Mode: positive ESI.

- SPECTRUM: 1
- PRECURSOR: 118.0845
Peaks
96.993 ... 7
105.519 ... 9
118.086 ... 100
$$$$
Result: Ion formula probably C5H12NO2+. A better scan would help confirm this. Elutes at 275 s.

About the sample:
Organism: Citrus sinensis
MS platform: maXis 4G
Preparation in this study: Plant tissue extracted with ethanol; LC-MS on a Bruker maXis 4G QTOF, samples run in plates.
Material: Roots
Hlb disease rating: 3.5
Genotype: rootstock: Cleopatra Mandarin
Strain: Temple
Title: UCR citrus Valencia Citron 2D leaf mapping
